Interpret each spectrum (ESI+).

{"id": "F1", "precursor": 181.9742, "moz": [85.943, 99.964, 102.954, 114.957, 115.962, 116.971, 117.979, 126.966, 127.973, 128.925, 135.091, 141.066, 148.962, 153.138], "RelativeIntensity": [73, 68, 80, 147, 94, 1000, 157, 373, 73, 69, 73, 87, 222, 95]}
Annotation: Likely inorganic or metal-containing ion. Elutes at 11.2 min.

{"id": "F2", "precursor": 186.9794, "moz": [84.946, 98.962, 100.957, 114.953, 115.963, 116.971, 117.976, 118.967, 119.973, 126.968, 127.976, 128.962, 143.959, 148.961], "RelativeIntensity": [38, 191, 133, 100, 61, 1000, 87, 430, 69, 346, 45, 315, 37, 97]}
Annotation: Likely inorganic or metal-containing ion. Elutes at 11.2 min.

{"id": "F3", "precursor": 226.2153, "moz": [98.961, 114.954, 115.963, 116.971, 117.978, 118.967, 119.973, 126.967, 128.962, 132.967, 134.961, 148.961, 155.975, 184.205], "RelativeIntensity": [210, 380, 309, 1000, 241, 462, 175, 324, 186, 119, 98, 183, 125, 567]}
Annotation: Neutral losses: C2H2O to 184.205. Elutes at 12.2 min.

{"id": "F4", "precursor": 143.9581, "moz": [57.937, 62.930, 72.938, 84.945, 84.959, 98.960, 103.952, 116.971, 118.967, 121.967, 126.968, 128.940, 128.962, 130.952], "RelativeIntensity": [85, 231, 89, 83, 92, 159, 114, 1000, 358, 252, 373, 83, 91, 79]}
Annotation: Likely inorganic or metal-containing ion. Elutes at 12.2 min.

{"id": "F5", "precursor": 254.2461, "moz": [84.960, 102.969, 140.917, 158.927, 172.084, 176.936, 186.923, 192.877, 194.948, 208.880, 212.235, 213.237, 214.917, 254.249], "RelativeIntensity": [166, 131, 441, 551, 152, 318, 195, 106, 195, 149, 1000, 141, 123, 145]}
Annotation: Tentative composition C16H32NO+. A better scan would help confirm this. Much of the strong signal is not assigned to this ion. Elutes at 12.2 min.

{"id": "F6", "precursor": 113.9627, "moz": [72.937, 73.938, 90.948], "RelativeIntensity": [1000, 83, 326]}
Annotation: Likely iron adduct ion: FeC2H4NO+. Elutes at 12.3 min.

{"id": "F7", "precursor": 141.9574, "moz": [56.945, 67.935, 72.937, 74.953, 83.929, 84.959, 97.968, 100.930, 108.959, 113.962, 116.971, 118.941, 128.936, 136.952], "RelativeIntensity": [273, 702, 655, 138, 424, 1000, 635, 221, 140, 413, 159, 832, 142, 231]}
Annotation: Likely inorganic or metal-containing ion. Elutes at 12.3 min.

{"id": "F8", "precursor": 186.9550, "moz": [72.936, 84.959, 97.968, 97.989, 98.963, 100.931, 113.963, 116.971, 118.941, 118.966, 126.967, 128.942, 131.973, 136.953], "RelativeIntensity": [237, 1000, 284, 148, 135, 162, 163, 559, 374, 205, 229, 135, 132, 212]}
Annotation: Likely inorganic or metal-containing ion. Elutes at 12.4 min.

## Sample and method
Instrument: maXis
Study design: Fecal samples from people with HIV who use opioids and methamphetamine were profiled by untargeted metabolomics. Each sample was run with and without a buffer, alongside blanks and standard mixes. The design mainly compares the two preparations.
This injection: run type: blank; method: C18 RP-UHPLC, Bruker maXis Impact
Study: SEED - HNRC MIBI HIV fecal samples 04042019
